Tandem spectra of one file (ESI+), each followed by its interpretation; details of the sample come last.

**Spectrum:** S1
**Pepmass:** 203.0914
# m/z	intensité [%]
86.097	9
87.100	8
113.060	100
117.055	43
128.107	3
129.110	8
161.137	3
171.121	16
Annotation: Ion formula probably C9H15O5+. Estimated probability 0.69. Elutes at 6.1 min.
Peak formulas, by exact mass: 117.055 C5H9O3+ loss of C4H6O2; 113.060 C6H9O2+ loss of C3H6O3
Possible structures for C9H14O5 [M+H]+ (probability): 0.15 2-(2-hydroxypropanoyloxy)ethyl 2-methylprop-2-enoate, C=C(C)C(=O)OCCOC(=O)C(C)O; 0.85 something else

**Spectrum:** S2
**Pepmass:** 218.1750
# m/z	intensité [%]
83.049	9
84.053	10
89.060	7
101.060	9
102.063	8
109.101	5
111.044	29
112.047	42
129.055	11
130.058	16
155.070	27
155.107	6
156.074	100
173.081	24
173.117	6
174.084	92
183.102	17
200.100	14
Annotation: Ion formula probably C11H24NO3+. The call may need more than this one scan. Much of the strong signal is not assigned to this ion. Elutes at 3.6 min.

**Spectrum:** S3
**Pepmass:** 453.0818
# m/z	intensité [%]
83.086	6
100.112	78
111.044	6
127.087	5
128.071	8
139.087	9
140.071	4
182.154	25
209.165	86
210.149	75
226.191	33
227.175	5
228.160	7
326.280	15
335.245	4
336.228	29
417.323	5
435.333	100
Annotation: Small ions: 139.087 C7H11N2O+, 128.071 C6H10NO2+, 127.087 C6H11N2O+, 111.044 C6H7O2+, 100.112 C6H14N+, 83.086 C6H11+. No formula scored well. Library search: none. Elutes at 4.7 min.

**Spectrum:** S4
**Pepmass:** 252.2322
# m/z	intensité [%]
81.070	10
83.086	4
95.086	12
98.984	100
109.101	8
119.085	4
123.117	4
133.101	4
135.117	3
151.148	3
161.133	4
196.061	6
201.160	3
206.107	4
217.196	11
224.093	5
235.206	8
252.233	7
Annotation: Ion formula probably C16H30NO+. Much of the strong signal is not assigned to this ion. Elutes at 9.4 min.

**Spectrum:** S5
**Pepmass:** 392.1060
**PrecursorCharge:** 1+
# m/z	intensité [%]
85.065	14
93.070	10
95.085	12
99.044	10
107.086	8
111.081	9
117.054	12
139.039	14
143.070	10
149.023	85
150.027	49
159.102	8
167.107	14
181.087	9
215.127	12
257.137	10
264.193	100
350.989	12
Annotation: Small ions: 167.107 C10H15O2+, 143.070 C7H11O3+, 139.039 C7H7O3+, 117.054 C5H9O3+, 111.081 C7H11O+, 107.086 C8H11+, 99.044 C5H7O2+, 95.085 C7H11+, 93.070 C7H9+, 85.065 C5H9O+. No formula scored well. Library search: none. Elutes at 9.5 min.

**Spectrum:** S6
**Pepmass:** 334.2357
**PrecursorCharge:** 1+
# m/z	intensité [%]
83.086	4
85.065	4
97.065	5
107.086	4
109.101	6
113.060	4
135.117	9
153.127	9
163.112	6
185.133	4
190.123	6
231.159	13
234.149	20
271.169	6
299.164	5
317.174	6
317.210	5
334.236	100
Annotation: The ion is C18H33NNaO3+. This ion alone may not settle the call. Estimated probability 0.98. Elutes at 9.7 min.
Peak formulas, by exact mass: 334.236 C18H33NNaO3+ (precursor); 317.210 C18H30NaO3+ loss of NH3; 163.112 C11H15O+; 153.127 C10H17O+; 135.117 C10H15+; 113.060 C6H9O2+; 109.101 C8H13+; 107.086 C8H11+; 97.065 C6H9O+; 85.065 C5H9O+; 83.086 C6H11+

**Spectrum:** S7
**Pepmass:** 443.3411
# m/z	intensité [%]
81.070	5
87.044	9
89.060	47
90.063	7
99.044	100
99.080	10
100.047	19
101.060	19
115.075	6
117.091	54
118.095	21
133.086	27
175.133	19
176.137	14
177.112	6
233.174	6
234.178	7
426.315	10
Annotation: [M+NH4]+ of C21H44O8; a weak lead is PPG (7), CC(O)COC(C)COC(C)COC(C)COC(C)COC(C)COC(C)CO or something close to it. The selected precursor is its M+1 isotope peak. Estimated probability 0.51. Elutes at 7.2 min.

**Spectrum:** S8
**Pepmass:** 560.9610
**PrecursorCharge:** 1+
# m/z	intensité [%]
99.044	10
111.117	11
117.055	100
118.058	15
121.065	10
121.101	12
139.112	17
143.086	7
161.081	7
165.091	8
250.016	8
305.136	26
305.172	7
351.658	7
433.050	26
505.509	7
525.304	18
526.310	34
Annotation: Small ions: 161.081 C7H13O4+, 143.086 C11H11+, 139.112 C9H15O+, 121.101 C9H13+, 121.065 C8H9O+, 117.055 C5H9O3+, 111.117 C8H15+, 99.044 C5H7O2+. No formula scored well. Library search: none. Elutes at 9.7 min.

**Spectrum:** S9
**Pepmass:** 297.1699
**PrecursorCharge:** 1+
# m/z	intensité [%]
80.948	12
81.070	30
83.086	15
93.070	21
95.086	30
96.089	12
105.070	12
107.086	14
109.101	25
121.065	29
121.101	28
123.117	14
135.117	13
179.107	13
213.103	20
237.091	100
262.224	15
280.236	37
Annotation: Ion formula probably C16H25O5+. Estimated probability 0.81. Elutes at 10.0 min.
Peak formulas, by exact mass: 179.107 C11H15O2+; 135.117 C10H15+; 123.117 C9H15+; 121.101 C9H13+; 121.065 C8H9O+; 109.101 C8H13+; 107.086 C8H11+; 105.070 C8H9+; 95.086 C7H11+; 93.070 C7H9+; 83.086 C6H11+; 81.070 C6H9+

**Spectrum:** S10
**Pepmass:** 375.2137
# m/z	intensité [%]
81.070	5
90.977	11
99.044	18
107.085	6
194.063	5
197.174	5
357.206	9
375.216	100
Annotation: Ion formula probably C20H32NaO5+. Elutes at 8.0 min.

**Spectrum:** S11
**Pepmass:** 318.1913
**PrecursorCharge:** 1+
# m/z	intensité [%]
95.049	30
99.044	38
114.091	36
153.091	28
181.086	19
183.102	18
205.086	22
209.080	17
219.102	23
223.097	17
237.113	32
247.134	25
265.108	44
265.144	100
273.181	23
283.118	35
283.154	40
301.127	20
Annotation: Ion formula probably C15H28NO6+. Estimated probability 0.75. Elutes at 4.1 min.
Peak formulas, by exact mass: 283.154 C15H23O5+ loss of H2O + NH3; 265.144 C15H21O4+ loss of 2 H2O + NH3; 247.134 C15H19O3+ loss of H9NO3; 237.113 C13H17O4+ loss of C2H11NO2; 223.097 C12H15O4+ loss of C3H13NO2; 219.102 C13H15O3+ loss of C2H13NO3; 205.086 C12H13O3+; 183.102 C10H15O3+; 153.091 C9H13O2+; 114.091 C6H12NO+; 99.044 C5H7O2+; 95.049 C6H7O+

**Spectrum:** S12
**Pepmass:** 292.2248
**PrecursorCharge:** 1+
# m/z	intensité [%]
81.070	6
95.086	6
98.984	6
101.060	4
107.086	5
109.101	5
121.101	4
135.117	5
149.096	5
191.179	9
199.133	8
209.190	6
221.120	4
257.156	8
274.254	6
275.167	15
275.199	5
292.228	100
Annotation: Neutral losses: NH3 to 275.199. Small ions: 109.101 C8H13+, 101.060 C5H9O2+, 95.086 C7H11+, 81.070 C6H9+. No formula scored well. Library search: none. Elutes at 9.5 min.

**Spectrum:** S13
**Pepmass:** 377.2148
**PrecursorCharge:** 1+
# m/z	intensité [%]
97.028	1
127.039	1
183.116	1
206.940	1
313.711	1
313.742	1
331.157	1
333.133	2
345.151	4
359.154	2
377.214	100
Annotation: The ion is C16H34NaO8+. This ion alone may not settle the call. Elutes at 4.6 min.

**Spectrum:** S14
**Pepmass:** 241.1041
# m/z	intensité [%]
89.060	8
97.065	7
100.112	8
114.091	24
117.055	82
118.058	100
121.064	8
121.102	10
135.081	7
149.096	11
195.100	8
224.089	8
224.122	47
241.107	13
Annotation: Small ions: 117.055 C5H9O3+, 97.065 C6H9O+, 89.060 C4H9O2+. No formula scored well. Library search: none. Elutes at 3.0 min.

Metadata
Source given for the study: environmental samples
Acquired on: Q Exactive
Material: reef water dissolved organic matter
Setting: coral reef
Dataset: Moorea2021 Diel PearlJam Recharge
